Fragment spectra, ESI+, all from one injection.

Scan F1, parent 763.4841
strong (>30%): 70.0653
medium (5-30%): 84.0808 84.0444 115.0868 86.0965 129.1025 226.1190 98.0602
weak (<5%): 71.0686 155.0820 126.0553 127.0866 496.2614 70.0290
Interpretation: Fragments with one fitting formula: 129.1025 C6H13N2O+, 115.0868 C5H11N2O+, 98.0602 C5H8NO+, 86.0965 C5H12N+, 84.0808 C5H10N+, 84.0444 C4H6NO+, 70.0653 C4H8N+. Commonly read as 84.0808 (lysine or pipecolate immonium), 70.0653 (proline immonium), though other structures fit. Eluted at 3.6 min.

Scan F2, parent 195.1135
strong (>30%): 149.1076 [C9H13N2+ (loss of CH2O2)] 89.0599 177.1024 [C10H13N2O+ (loss of H2O)]
medium (5-30%): 195.1118 [precursor] 133.0861 138.0663 123.0918 [C7H11N2+ (loss of C3H4O2)] 136.0477
weak (<5%): 135.0442 [C8H7O2+ (loss of C2H8N2)] 107.0708 139.0860 108.0525 64.9884 89.9851
Interpretation: C10H15N2O2+; most likely C10H14N2O2 as [M+H]+. No structure assigned. Estimated probability 0.76. Eluted at 4.0 min.

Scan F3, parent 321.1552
strong (>30%): 99.0442 [C5H7O2+]
medium (5-30%): 55.0182 [C3H3O+]
weak (<5%): 160.9937 88.0017 94.0455 63.0641
Interpretation: Tentative composition C14H25O8+. Estimated probability 0.85. Eluted at 4.5 min.
Possible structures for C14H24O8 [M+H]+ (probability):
- C=CC(=O)OCCOCCOC(=O)OOOC(C)(C)CCC: 16%
- C=CC(=O)OCCOC(C)OC(=O)OOOC(C)(C)CCC: 3%
- other: 81%

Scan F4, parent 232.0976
strong (>30%): 186.0917 [C12H12NO+ (loss of CH2O2)] 91.0544 [C7H7+]
medium (5-30%): 158.0967 [C11H12N+ (loss of C2H2O3)] 232.0969 [precursor]
weak (<5%): 80.0496
Interpretation: C13H14NO3+; most likely C13H13NO3 as [M+H]+. No structure assigned. Estimated probability 0.88. Eluted at 4.6 min.

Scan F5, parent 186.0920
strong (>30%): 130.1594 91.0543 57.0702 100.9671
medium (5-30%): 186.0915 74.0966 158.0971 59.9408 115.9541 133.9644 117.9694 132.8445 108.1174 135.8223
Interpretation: The ion is C12H12NO+. May be an in-source fragment. Eluted at 4.6 min.

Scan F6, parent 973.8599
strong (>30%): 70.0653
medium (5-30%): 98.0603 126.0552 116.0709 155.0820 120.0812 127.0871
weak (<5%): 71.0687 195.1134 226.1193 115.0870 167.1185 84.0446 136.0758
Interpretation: Fragments with one fitting formula: 155.0820 C7H11N2O2+, 127.0871 C6H11N2O+, 126.0552 C6H8NO2+, 120.0812 C8H10N+, 116.0709 C5H10NO2+, 98.0603 C5H8NO+, 70.0653 C4H8N+. Commonly read as 70.0653 (proline immonium), though other structures fit. Eluted at 4.8 min.

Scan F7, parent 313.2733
strong (>30%): 313.2742 [precursor] 57.0703 [C4H9+]
medium (5-30%): 71.0856 [C5H11+] 85.1012 [C6H13+] 95.0859 [C7H11+] 91.0547 [C7H7+] 109.1013 [C8H13+] 67.0545 [C5H7+] 111.1343 57.0338 [C3H5O+] 81.0700 [C6H9+] 83.0854 [C6H11+] 67.0916 150.0203
Interpretation: Likely the lipid MG 16:0 (C19H38O4, [M+H-H2O]+). Estimated probability 0.80. Eluted at 6.2 min.

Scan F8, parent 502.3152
strong (>30%): 313.2740 [C19H37O3+]
medium (5-30%): 98.9844 [H4O4P+] 57.0702 [C4H9+] 449.2645 71.0857 [C5H11+] 109.1011 [C8H13+] 149.9654 206.1232 279.1171 66.9412 83.0854 [C6H11+] 95.0854 [C7H11+] 69.0704 [C5H9+]
weak (<5%): 75.9657
Interpretation: Likely the lipid LPG 16:0 (C22H45O9P, [M+NH4]+). Estimated probability 0.73. Eluted at 6.8 min.

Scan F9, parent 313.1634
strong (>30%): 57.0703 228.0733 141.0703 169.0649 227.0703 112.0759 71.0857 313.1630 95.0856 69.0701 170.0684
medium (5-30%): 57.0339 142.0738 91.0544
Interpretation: [M+H]+ of C19H21NO3; best candidate, uncertain: Piperettine, O=C(C=CC=CC=Cc1ccc2c(c1)OCO2)N1CCCCC1. Likely class: Benzodioxoles. What was isolated is the M+1 isotope of that ion. Estimated probability 0.65. Eluted at 6.9 min.

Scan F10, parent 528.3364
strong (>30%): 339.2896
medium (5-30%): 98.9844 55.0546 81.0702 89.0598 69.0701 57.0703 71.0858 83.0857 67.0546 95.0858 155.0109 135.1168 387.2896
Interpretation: Fragments with one fitting formula: 135.1168 C10H15+, 95.0858 C7H11+, 89.0598 C4H9O2+, 83.0857 C6H11+, 81.0702 C6H9+, 71.0858 C5H11+, 69.0701 C5H9+, 67.0546 C5H7+, 57.0703 C4H9+, 55.0546 C4H7+. Eluted at 7.3 min.

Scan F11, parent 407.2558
strong (>30%): 169.0262 [C4H10O5P+] 112.9998 [CH6O4P+]
medium (5-30%): 57.0338 [C3H5O+] 57.0701 [C4H9+] 327.1098
weak (<5%): 163.8836
Interpretation: C20H40O6P+; most likely C20H39O6P as [M+H]+. No structure assigned. Estimated probability 0.81. Eluted at 8.0 min.
Possible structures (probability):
- CCCCCCCCCCCCCCCC(=O)OCC1COP(=O)(OC)O1 as [M+H]+ (in silico): 16%
- CCCCCCCCCCCCCCCC(=O)OCC(O)COP(=O)(O)OC as [M+H-H2O]+: 9%
- other: 75%

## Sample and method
Organism: Homo sapiens
Acquired on: Q Exactive
Clinical group: cystic fibrosis
Treatment: after Trikafta
Data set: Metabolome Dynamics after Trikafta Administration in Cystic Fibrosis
